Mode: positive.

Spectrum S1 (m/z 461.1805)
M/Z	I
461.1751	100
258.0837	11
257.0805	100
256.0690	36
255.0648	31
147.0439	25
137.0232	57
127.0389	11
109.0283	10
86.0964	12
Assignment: Fragments with one fitting formula: 86.0964 C5H12N+. No confident formula. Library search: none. RT 3.0 min.

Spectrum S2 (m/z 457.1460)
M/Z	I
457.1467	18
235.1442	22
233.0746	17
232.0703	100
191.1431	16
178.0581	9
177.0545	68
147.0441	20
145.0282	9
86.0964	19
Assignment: Fragments with one fitting formula: 86.0964 C5H12N+. Ranked ion formulas (unconfirmed): C20H29N2O6S2+ (score 0.15, explains 91%). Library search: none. RT 3.0 min.

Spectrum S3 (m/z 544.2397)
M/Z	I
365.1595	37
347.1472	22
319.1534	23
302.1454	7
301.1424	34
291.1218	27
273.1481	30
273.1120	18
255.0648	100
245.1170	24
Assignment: Ion formula probably C25H38NO12+. RT 3.0 min.
Peak assignments: 245.1170 C15H17O3+ | 255.0648 C15H11O4+ | 273.1120 C16H17O4+ | 273.1481 C17H21O3+ | 291.1218 C16H19O5+ | 301.1424 C18H21O4+ | 319.1534 C18H23O5+ | 347.1472 C19H23O6+ | 365.1595 C19H25O7+

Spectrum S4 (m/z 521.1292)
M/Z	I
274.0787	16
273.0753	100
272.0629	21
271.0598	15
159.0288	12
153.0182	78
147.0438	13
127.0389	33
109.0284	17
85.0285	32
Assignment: Tentatively O=C(O)CC(=O)OCC1OC(Oc2cc(O)c3c(c2)OC(c2ccc(O)cc2)CC3=O)C(O)C(O)C1O or a related isomer (C24H24O13, [M+H]+). Class: Flavonoids. RT 3.0 min.
Candidates for C24H24O13 [M+H]+, with the chance of each: O=C(O)CC(=O)OCC1OC(Oc2cc(O)c3c(c2)OC(c2ccc(O)cc2)CC3=O)C(O)C(O)C1O, p=0.18 | not listed, p=0.82
Peak assignments: 85.0285 C4H5O2+ | 109.0284 C6H5O2+ | 127.0389 C6H7O3+ | 147.0438 C9H7O2+ | 153.0182 C7H5O4+ | 159.0288 C6H7O5+ | 271.0598 C15H11O5+ | 273.0753 C15H13O5+

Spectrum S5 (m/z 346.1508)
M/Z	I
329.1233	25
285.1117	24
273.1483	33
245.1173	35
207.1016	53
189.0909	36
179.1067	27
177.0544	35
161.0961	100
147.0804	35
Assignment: Ion C15H24NO8+, likely [M+NH4]+ of C15H20O8; structure open. A better scan would help confirm this. RT 3.0 min.
Peak assignments: 147.0804 C10H11O+ | 161.0961 C11H13O+ | 177.0544 C10H9O3+ | 179.1067 C11H15O2+ | 189.0909 C12H13O2+ | 207.1016 C12H15O3+ | 329.1233 C15H21O8+

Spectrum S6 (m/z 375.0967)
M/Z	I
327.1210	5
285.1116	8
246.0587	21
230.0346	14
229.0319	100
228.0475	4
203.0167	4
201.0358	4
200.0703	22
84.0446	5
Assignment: Ranked ion formulas (unconfirmed): C13H19N4O7S+ (score 0.14, explains 91%). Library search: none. RT 3.0 min.

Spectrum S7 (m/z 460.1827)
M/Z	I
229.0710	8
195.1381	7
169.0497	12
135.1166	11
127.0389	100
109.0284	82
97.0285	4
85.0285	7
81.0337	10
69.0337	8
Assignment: Ion C20H30NO11+, likely [M+NH4]+ of C20H26O11; structure open. RT 3.1 min.
Peak assignments: 69.0337 C4H5O+ | 81.0337 C5H5O+ | 85.0285 C4H5O2+ | 97.0285 C5H5O2+ | 109.0284 C6H5O2+ | 127.0389 C6H7O3+ | 135.1166 C10H15+ | 169.0497 C8H9O4+ | 195.1381 C12H19O2+ | 229.0710 C10H13O6+

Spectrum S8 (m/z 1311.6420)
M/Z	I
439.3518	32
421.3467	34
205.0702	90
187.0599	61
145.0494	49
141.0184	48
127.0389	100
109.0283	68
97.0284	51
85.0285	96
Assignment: Ion C66H91N10O18+, likely [2M+H]+ of C33H45N5O9; structure open. Another ion of the same compound would help confirm this. RT 3.2 min.
Peak assignments: 85.0285 C4H5O2+ | 97.0284 C5H5O2+ | 109.0283 C6H5O2+ | 127.0389 C6H7O3+ | 141.0184 C6H5O4+ | 145.0494 C6H9O4+ | 187.0599 C8H11O5+ | 421.3467 C30H45O+

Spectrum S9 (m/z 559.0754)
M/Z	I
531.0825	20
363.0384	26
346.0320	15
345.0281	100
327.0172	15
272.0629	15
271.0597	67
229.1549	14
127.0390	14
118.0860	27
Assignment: Ion formula probably C22H23O15S+. RT 3.2 min.
Peak assignments: 127.0390 C6H7O3+ | 271.0597 C15H11O5+ | 327.0172 C13H11O8S+ | 363.0384 C13H15O10S+ | 531.0825 C21H23O14S+

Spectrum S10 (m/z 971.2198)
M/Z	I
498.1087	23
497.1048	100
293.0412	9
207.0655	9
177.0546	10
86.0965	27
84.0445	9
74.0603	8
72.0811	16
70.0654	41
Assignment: Fragments with one fitting formula: 86.0965 C5H12N+, 84.0445 C4H6NO+, 74.0603 C3H8NO+, 72.0811 C4H10N+, 70.0654 C4H8N+. No confident formula. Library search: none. RT 3.2 min.

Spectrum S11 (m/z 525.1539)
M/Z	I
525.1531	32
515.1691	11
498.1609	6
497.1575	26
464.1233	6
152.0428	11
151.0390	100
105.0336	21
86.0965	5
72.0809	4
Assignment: Neutral losses: CO to 497.1575. Fragments with one fitting formula: 86.0965 C5H12N+. Ranked ion formulas (unconfirmed): C23H29N2O10S+ (score 0.25, explains 79%). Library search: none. RT 3.2 min.

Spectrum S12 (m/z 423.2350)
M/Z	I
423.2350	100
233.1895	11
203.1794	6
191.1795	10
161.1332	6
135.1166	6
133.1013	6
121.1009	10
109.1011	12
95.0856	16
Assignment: Ion formula probably C21H36NaO7+. RT 3.3 min.
Peak assignments: 95.0856 C7H11+ | 109.1011 C8H13+ | 121.1009 C9H13+ | 133.1013 C10H13+ | 135.1166 C10H15+ | 161.1332 C12H17+ | 191.1795 C14H23+ | 203.1794 C15H23+ | 233.1895 C16H25O+ | 423.2350 C21H36NaO7+ (precursor)

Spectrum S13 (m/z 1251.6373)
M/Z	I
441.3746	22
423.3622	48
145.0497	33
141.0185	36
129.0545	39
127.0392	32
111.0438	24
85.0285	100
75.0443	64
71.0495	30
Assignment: Fragments with one fitting formula: 141.0185 C6H5O4+, 127.0392 C6H7O3+, 85.0285 C4H5O2+, 75.0443 C3H7O2+, 71.0495 C4H7O+. No confident formula. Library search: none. RT 3.3 min.

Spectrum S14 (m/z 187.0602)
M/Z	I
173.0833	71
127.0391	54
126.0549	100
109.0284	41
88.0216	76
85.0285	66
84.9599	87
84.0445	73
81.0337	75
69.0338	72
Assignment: Ion formula probably C8H11O5+. The call may need more than this one scan. Some main peaks are unassigned, so the spectrum may be mixed. RT 3.4 min.

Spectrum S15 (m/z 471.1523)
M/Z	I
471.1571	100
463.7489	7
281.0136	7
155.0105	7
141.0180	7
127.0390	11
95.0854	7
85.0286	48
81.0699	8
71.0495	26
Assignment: Fragments with one fitting formula: 127.0390 C6H7O3+, 95.0854 C7H11+, 85.0286 C4H5O2+, 81.0699 C6H9+, 71.0495 C4H7O+. Ranked ion formulas (unconfirmed): C18H31O12S+ (score 0.47, explains 71%). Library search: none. RT 3.5 min.

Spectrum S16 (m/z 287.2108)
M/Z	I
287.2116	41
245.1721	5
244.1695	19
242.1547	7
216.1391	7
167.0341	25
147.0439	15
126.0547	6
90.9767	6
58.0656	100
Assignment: Fragments with one fitting formula: 58.0656 C3H8N+. Ranked ion formulas (unconfirmed): C18H27N2O+ (score 0.32, explains 44%). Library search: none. RT 3.5 min.

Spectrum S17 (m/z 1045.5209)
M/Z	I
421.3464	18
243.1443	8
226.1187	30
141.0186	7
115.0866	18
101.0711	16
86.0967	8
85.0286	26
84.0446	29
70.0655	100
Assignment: Fragments with one fitting formula: 141.0186 C6H5O4+, 115.0866 C5H11N2O+, 101.0711 C4H9N2O+, 86.0967 C5H12N+, 85.0286 C4H5O2+, 84.0446 C4H6NO+, 70.0655 C4H8N+. No confident formula. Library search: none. RT 3.5 min.

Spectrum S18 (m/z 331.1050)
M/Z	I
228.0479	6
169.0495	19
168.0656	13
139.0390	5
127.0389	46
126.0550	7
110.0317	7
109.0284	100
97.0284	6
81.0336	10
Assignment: Fragments with one fitting formula: 126.0550 C6H8NO2+, 109.0284 C6H5O2+, 81.0336 C5H5O+. No confident formula. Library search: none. RT 3.7 min.

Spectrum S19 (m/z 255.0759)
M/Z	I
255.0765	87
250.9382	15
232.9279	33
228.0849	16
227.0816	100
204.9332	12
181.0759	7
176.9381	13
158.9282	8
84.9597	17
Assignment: Ion C14H11N2O3+, likely [M+H]+ of C14H10N2O3; structure open. RT 3.7 min.

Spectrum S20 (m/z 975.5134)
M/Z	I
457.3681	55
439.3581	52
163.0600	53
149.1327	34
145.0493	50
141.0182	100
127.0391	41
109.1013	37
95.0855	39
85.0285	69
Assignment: Fragments with one fitting formula: 149.1327 C11H17+, 127.0391 C6H7O3+, 109.1013 C8H13+, 95.0855 C7H11+, 85.0285 C4H5O2+. No confident formula. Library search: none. RT 3.8 min.

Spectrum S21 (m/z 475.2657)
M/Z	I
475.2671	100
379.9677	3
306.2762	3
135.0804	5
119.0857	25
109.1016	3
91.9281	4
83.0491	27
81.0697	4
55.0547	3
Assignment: Ion formula probably C25H40NaO7+. Another ion of the same compound would help confirm this. RT 3.9 min.
Peak assignments: 55.0547 C4H7+ | 81.0697 C6H9+ | 83.0491 C5H7O+ | 109.1016 C8H13+ | 119.0857 C9H11+ | 135.0804 C9H11O+ | 475.2671 C25H40NaO7+ (precursor)

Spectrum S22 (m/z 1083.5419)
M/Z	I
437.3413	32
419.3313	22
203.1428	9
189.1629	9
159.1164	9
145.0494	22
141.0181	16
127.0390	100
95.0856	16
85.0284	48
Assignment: Ion formula probably C54H83O22+. Class: Prenol lipids. RT 4.0 min.
Peak assignments: 85.0284 C4H5O2+ | 95.0856 C7H11+ | 127.0390 C6H7O3+ | 141.0181 C6H5O4+ | 145.0494 C6H9O4+ | 159.1164 C12H15+ | 189.1629 C14H21+ | 203.1428 C14H19O+ | 419.3313 C30H43O+ | 437.3413 C30H45O2+

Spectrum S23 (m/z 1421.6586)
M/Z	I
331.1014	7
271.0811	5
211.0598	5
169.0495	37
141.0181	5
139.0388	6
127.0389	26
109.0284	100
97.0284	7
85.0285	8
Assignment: Fragments with one fitting formula: 97.0284 C5H5O2+, 85.0285 C4H5O2+. No confident formula. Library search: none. RT 4.0 min.

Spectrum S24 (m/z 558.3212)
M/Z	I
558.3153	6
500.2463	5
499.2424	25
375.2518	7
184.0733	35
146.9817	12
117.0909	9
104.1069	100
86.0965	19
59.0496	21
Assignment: Ranked ion formulas (unconfirmed): C35H44NO5+ (score 0.63, explains 65%). Under C35H44NO5+: fragments: 375.2518 C23H35O4+, 117.0909 C6H13O2+, 104.1069 C5H14NO+, 86.0965 C5H12N+, 59.0496 C3H7O+. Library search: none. RT 4.4 min.

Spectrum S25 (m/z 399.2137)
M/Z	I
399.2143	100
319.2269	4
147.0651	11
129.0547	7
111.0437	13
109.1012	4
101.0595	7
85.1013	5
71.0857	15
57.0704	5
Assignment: Ion formula probably C22H32NaO5+. RT 4.6 min.
Peak assignments: 57.0704 C4H9+ | 71.0857 C5H11+ | 85.1013 C6H13+ | 101.0595 C5H9O2+ | 109.1012 C8H13+ | 111.0437 C6H7O2+ | 129.0547 C6H9O3+ | 147.0651 C6H11O4+ | 319.2269 C20H31O3+ | 399.2143 C22H32NaO5+ (precursor)

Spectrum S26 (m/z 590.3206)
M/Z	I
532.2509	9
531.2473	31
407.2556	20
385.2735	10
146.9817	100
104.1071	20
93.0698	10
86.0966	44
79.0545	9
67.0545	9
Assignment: Tentatively the lipid LPC 22:6 (C30H50NO7P, [M+Na]+). RT 5.0 min.
Peak assignments: 67.0545 C5H7+ | 79.0545 C6H7+ | 86.0966 C5H12N+ | 93.0698 C7H9+ | 104.1071 C5H14NO+ | 146.9817 C2H5NaO4P+ | 385.2735 C25H37O3+ | 531.2473 C27H41NaO7P+

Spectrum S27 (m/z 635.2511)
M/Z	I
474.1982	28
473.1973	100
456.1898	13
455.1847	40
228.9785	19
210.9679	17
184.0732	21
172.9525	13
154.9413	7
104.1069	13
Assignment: Neutral losses: C6H10O5 to 473.1973. Fragments with one fitting formula: 104.1069 C5H14NO+. No confident formula. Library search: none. RT 5.0 min.

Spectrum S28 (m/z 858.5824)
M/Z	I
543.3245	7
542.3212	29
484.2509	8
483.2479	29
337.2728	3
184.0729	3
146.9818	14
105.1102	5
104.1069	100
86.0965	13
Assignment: Fragments with one fitting formula: 104.1069 C5H14NO+, 86.0965 C5H12N+. No confident formula. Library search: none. RT 5.1 min.

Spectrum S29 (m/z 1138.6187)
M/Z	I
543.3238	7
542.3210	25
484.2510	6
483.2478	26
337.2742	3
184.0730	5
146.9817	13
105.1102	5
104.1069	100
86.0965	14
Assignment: Fragments with one fitting formula: 104.1069 C5H14NO+, 86.0965 C5H12N+. No confident formula. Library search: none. RT 5.1 min.

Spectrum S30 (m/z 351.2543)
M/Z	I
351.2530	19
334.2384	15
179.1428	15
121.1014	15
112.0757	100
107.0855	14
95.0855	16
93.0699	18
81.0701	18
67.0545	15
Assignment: Composition C21H35O4+; not identified further. RT 5.1 min.
Peak assignments: 67.0545 C5H7+ | 81.0701 C6H9+ | 93.0699 C7H9+ | 95.0855 C7H11+ | 107.0855 C8H11+ | 121.1014 C9H13+ | 179.1428 C12H19O+ | 351.2530 C21H35O4+ (precursor)

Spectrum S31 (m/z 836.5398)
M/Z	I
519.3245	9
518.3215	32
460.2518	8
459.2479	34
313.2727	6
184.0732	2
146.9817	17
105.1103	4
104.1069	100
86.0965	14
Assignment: Fragments with one fitting formula: 104.1069 C5H14NO+, 86.0965 C5H12N+. No confident formula. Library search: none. RT 5.2 min.

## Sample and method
Organism or sample type: Mus musculus
Instrument: Q Exactive
Study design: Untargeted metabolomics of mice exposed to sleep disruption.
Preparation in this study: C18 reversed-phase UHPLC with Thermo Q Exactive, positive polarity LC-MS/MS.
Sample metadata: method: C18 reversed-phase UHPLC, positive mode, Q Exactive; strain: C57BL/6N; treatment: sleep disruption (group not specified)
Data set: ONR MouseStudy
